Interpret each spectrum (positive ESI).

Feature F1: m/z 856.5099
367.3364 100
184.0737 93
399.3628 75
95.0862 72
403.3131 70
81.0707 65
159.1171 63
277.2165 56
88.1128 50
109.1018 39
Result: Small ions: 109.1018 C8H13+, 95.0862 C7H11+, 88.1128 C5H14N+, 81.0707 C6H9+. Elutes at 15.1 min.

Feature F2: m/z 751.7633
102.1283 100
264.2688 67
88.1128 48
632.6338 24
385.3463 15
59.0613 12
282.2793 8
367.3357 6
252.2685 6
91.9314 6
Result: Tentatively the lipid Cer 48:1;O2 (C48H95NO3, [M+NH4]+). (p = 0.56). Elutes at 15.1 min.
Peak formulas, by exact mass: 282.2793 C18H36NO+; 264.2688 C18H34N+; 252.2685 C17H34N+; 102.1283 C6H16N+; 88.1128 C5H14N+; 59.0613 C2H7N2+

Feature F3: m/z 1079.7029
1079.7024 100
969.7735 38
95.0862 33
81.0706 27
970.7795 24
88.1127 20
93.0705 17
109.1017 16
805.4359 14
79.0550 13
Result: Small ions: 109.1017 C8H13+, 95.0862 C7H11+, 93.0705 C7H9+, 88.1127 C5H14N+, 81.0706 C6H9+, 79.0550 C6H7+. Elutes at 15.1 min.

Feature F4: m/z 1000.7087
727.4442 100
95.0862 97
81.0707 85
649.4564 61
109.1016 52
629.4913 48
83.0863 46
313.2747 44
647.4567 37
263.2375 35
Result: Small ions: 109.1016 C8H13+, 95.0862 C7H11+, 83.0863 C6H11+, 81.0707 C6H9+. Elutes at 15.1 min.

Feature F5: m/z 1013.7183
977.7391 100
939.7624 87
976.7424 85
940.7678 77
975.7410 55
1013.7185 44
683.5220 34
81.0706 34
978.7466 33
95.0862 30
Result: Small ions: 95.0862 C7H11+, 81.0706 C6H9+. Elutes at 15.1 min.

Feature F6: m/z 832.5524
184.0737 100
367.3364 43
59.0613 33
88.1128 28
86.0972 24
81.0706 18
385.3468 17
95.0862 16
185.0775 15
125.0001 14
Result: Small ions: 95.0862 C7H11+, 88.1128 C5H14N+, 86.0972 C5H12N+, 81.0706 C6H9+, 59.0613 C2H7N2+. Elutes at 15.1 min.

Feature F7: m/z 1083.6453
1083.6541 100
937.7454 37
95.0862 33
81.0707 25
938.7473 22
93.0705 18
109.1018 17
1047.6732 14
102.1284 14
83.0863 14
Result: Losses from the precursor: HCl to 1047.6732. Small ions: 109.1018 C8H13+, 102.1284 C6H16N+, 95.0862 C7H11+, 93.0705 C7H9+, 83.0863 C6H11+, 81.0707 C6H9+. Elutes at 15.1 min.

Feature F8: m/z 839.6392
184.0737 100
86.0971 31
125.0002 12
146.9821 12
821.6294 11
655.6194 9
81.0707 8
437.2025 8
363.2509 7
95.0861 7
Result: Losses from the precursor: H2O to 821.6294. Small ions: 95.0861 C7H11+, 86.0971 C5H12N+, 81.0707 C6H9+. Elutes at 15.1 min.

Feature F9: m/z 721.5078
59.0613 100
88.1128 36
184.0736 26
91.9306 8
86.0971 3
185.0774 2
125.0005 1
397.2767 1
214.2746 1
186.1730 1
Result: Small ions: 88.1128 C5H14N+, 59.0613 C2H7N2+. Elutes at 15.1 min.

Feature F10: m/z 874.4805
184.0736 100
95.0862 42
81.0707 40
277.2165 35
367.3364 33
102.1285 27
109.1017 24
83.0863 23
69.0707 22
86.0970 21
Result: Small ions: 109.1017 C8H13+, 102.1285 C6H16N+, 95.0862 C7H11+, 86.0970 C5H12N+, 83.0863 C6H11+, 81.0707 C6H9+, 69.0707 C5H9+. Elutes at 15.1 min.

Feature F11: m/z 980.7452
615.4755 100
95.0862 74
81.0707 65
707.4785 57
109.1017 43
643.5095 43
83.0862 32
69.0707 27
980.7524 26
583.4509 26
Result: Small ions: 109.1017 C8H13+, 95.0862 C7H11+, 83.0862 C6H11+, 81.0707 C6H9+, 69.0707 C5H9+. Elutes at 15.2 min.

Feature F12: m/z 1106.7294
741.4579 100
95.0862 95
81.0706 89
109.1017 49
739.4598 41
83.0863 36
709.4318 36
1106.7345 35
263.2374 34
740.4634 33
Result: Small ions: 109.1017 C8H13+, 95.0862 C7H11+, 83.0863 C6H11+, 81.0706 C6H9+. Elutes at 15.2 min.

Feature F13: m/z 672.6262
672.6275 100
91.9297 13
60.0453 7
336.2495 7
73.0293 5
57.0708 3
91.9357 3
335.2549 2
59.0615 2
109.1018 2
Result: Ion formula C42H83NNaO3+; adduct and structure open. This ion alone may not settle the call. Elutes at 15.2 min.

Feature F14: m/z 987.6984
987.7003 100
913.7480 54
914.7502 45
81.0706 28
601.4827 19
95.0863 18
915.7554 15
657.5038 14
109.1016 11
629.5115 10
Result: Small ions: 109.1016 C8H13+, 95.0863 C7H11+, 81.0706 C6H9+. Elutes at 15.2 min.

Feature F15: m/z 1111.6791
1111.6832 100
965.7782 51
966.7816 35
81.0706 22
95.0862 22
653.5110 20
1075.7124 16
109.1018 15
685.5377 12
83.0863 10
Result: Losses from the precursor: HCl to 1075.7124. Small ions: 109.1018 C8H13+, 95.0862 C7H11+, 83.0863 C6H11+, 81.0706 C6H9+. Elutes at 15.2 min.

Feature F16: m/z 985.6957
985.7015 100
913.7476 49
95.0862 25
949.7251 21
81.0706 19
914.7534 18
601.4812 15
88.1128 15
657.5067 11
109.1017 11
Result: Losses from the precursor: HCl to 949.7251. Small ions: 109.1017 C8H13+, 95.0862 C7H11+, 88.1128 C5H14N+, 81.0706 C6H9+. Elutes at 15.2 min.

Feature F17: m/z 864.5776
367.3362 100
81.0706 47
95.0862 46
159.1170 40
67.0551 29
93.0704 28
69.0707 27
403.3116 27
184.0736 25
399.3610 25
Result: Small ions: 95.0862 C7H11+, 93.0704 C7H9+, 81.0706 C6H9+, 69.0707 C5H9+, 67.0551 C5H7+. Elutes at 15.2 min.

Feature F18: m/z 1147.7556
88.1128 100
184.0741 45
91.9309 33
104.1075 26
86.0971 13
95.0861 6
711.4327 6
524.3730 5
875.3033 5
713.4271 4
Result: Small ions: 104.1075 C5H14NO+, 95.0861 C7H11+, 88.1128 C5H14N+, 86.0971 C5H12N+. Elutes at 15.2 min.

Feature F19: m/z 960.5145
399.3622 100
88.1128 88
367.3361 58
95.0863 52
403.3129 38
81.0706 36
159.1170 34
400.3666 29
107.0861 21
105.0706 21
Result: Small ions: 107.0861 C8H11+, 105.0706 C8H9+, 95.0863 C7H11+, 88.1128 C5H14N+, 81.0706 C6H9+. Elutes at 15.2 min.

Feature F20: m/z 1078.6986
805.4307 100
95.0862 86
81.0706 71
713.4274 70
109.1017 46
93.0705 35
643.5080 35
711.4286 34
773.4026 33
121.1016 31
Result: Small ions: 121.1016 C9H13+, 109.1017 C8H13+, 95.0862 C7H11+, 93.0705 C7H9+, 81.0706 C6H9+. Elutes at 15.2 min.

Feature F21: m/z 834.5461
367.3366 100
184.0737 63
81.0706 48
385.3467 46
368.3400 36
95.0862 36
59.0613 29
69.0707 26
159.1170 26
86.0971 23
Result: Small ions: 95.0862 C7H11+, 86.0971 C5H12N+, 81.0706 C6H9+, 69.0707 C5H9+, 59.0613 C2H7N2+. Elutes at 15.2 min.

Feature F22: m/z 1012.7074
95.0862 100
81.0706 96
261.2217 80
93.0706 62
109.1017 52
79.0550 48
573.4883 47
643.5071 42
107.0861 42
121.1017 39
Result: Small ions: 121.1017 C9H13+, 109.1017 C8H13+, 107.0861 C8H11+, 95.0862 C7H11+, 93.0706 C7H9+, 81.0706 C6H9+, 79.0550 C6H7+. Elutes at 15.2 min.

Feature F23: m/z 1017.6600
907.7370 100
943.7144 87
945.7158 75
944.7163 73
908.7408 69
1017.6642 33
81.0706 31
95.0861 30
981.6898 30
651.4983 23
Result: Losses from the precursor: HCl to 981.6898. Small ions: 95.0861 C7H11+, 81.0706 C6H9+. Elutes at 15.3 min.

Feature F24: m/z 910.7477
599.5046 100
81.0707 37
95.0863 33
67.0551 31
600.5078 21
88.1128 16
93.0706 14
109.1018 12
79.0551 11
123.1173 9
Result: Ion formula probably C57H100NO7+. Elutes at 15.3 min.
Peak formulas, by exact mass: 599.5046 C39H67O4+; 123.1173 C9H15+; 109.1018 C8H13+; 95.0863 C7H11+; 93.0706 C7H9+; 81.0707 C6H9+; 79.0551 C6H7+; 67.0551 C5H7+

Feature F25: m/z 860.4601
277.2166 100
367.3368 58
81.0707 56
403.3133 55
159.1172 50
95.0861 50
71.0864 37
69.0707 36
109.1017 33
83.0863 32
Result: Small ions: 159.1172 C12H15+, 109.1017 C8H13+, 95.0861 C7H11+, 83.0863 C6H11+, 81.0707 C6H9+, 71.0864 C5H11+, 69.0707 C5H9+. Elutes at 15.3 min.

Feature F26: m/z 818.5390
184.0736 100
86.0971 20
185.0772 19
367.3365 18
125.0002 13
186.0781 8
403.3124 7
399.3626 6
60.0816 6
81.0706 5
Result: Tentatively the lipid PC 38:8;O (C46H76NO9P, [M+H]+). This scan alone may not settle the call. (p = 0.58). Elutes at 15.3 min.
Peak formulas, by exact mass: 399.3626 C28H47O+; 367.3365 C27H43+; 125.0002 C2H6O4P+; 86.0971 C5H12N+; 81.0706 C6H9+; 60.0816 C3H10N+

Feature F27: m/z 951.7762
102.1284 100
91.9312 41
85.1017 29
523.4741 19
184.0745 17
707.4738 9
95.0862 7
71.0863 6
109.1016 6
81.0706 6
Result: Ion formula probably C59H103N2O7+. This ion alone may not settle the call. (p = 0.88). Elutes at 15.3 min.
Peak formulas, by exact mass: 109.1016 C8H13+; 102.1284 C6H16N+; 95.0862 C7H11+; 85.1017 C6H13+; 81.0706 C6H9+; 71.0863 C5H11+

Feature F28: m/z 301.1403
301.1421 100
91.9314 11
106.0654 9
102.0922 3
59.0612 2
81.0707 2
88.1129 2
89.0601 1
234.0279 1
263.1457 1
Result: Ion formula probably C16H22NaO4+. This scan alone may not settle the call. Elutes at 15.3 min.

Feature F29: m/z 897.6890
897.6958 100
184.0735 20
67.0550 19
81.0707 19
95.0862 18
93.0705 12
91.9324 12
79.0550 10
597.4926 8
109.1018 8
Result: Small ions: 109.1018 C8H13+, 95.0862 C7H11+, 93.0705 C7H9+, 81.0707 C6H9+, 79.0550 C6H7+, 67.0550 C5H7+. Elutes at 15.3 min.

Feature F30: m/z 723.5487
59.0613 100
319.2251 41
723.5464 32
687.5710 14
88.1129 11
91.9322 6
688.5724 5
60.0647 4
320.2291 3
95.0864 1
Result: Small ions: 88.1129 C5H14N+, 59.0613 C2H7N2+. Elutes at 15.3 min.

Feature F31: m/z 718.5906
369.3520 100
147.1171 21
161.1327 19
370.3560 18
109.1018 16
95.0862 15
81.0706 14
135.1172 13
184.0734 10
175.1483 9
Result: Small ions: 147.1171 C11H15+, 135.1172 C10H15+, 109.1018 C8H13+, 95.0862 C7H11+, 81.0706 C6H9+. Elutes at 15.3 min.

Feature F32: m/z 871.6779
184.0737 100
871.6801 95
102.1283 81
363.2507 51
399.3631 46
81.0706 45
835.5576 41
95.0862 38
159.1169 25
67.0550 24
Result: Small ions: 102.1283 C6H16N+, 95.0862 C7H11+, 81.0706 C6H9+, 67.0550 C5H7+. Elutes at 15.3 min.

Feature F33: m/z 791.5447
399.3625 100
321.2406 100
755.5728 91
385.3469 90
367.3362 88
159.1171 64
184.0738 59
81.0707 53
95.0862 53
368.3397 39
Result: Losses from the precursor: HCl to 755.5728. Small ions: 95.0862 C7H11+, 81.0707 C6H9+. Elutes at 15.3 min.

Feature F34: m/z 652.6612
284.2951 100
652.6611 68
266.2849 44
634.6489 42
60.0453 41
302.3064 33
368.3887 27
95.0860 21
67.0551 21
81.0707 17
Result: Likely formula C42H85NO3 ([M+H]+, ion C42H86NO3+). (p = 0.99). Elutes at 15.4 min.
Peak formulas, by exact mass: 652.6611 C42H86NO3+ (precursor); 634.6489 C42H84NO2+ loss of H2O; 368.3887 C24H50NO+; 302.3064 C18H40NO2+; 284.2951 C18H38NO+; 266.2849 C18H36N+; 95.0860 C7H11+; 81.0707 C6H9+; 67.0551 C5H7+; 60.0453 C2H6NO+

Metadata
Sample origin: Homo sapiens
MS platform: Q-Exactive
Preparation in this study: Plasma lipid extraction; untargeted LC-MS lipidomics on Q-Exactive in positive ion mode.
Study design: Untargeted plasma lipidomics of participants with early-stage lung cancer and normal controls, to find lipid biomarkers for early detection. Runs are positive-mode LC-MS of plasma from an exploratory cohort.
Material: plasma
Clinical group: early-stage lung cancer
Method: positive mode LC-MS, Q-Exactive
Study: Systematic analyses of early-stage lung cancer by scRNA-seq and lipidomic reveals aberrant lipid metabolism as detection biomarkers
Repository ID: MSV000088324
